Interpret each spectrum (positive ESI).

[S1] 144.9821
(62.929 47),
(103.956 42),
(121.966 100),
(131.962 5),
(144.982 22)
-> Likely inorganic or metal-containing ion. Estimated probability 0.80. RT = 342 s

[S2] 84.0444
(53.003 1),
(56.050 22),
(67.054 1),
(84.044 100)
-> Likely formula C4H5NO ([M+H]+, ion C4H6NO+). Estimated probability 0.80. RT = 342 s.
Fragment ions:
  84.044 C4H6NO+ precursor
  56.050 C3H6N+ (loss of CO)

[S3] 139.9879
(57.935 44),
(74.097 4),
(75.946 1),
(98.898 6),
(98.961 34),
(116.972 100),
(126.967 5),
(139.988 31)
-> Likely inorganic or metal-containing ion. Estimated probability 0.80. RT = 344 s

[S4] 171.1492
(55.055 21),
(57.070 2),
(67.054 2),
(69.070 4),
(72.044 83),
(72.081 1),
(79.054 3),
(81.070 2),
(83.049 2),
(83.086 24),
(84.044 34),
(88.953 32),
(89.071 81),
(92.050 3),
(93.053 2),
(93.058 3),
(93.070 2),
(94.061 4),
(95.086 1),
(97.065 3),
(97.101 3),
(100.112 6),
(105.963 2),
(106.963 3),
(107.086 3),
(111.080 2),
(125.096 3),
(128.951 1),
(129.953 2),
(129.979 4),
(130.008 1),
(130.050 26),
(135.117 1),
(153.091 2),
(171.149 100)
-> Likely formula C9H18N2O ([M+H]+, ion C9H19N2O+). Estimated probability 0.88. RT = 345 s.
Candidates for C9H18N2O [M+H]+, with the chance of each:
  3-Cyclohexyl-1,1-dimethylurea, CN(C)C(=O)NC1CCCCC1 0.47
  none of these 0.53
Fragment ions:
  171.149 C9H19N2O+ precursor
  100.112 C6H14N+ (loss of C3H5NO)
  89.071 C3H9N2O+ (loss of C6H10)
  84.044 C4H6NO+ (loss of C5H13N)
  83.086 C6H11+ (loss of C3H8N2O)
  72.044 C3H6NO+ (loss of C6H13N)
  69.070 C5H9+
  55.055 C4H7+

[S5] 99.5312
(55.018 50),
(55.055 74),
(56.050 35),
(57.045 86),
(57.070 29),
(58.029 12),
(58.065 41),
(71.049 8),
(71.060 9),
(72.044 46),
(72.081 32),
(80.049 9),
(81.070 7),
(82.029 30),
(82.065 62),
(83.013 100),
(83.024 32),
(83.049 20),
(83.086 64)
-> Unknown. RT = 346 s

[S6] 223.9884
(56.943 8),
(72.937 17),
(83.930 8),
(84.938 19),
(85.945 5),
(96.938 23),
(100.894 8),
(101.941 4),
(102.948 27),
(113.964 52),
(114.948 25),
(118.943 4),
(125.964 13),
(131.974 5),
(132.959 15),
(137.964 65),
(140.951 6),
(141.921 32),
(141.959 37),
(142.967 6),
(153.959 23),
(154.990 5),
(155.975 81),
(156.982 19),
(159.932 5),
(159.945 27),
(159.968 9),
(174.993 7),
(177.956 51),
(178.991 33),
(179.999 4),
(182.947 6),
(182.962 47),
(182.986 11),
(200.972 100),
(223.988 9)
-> Likely inorganic or metal-containing ion. Estimated probability 0.80. RT = 347 s

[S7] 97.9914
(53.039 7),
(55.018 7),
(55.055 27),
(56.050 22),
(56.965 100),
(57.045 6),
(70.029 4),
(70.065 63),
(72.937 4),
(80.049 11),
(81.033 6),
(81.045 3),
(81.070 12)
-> Not annotated. RT = 349 s

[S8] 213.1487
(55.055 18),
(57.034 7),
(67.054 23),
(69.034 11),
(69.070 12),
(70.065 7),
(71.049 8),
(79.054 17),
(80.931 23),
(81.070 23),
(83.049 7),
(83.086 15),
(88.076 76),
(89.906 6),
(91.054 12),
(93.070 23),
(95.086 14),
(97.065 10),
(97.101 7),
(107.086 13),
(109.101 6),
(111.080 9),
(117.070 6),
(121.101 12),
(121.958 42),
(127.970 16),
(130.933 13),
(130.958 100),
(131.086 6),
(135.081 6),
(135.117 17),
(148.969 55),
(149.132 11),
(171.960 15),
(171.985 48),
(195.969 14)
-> Composition C12H21O3+; not identified further. Much of the strong signal is not assigned to this ion. RT = 349 s

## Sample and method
Organism or sample type: Mus musculus
Instrument: Q Exactive
Preparation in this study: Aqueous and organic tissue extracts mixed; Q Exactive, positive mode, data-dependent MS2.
This injection: material: oesophagus tissue; method: Q Exactive, positive mode, ddMS2; extract: aqueous and organic extracts mixed
Study: Mice GIMap Oesophagus Positive
Accession: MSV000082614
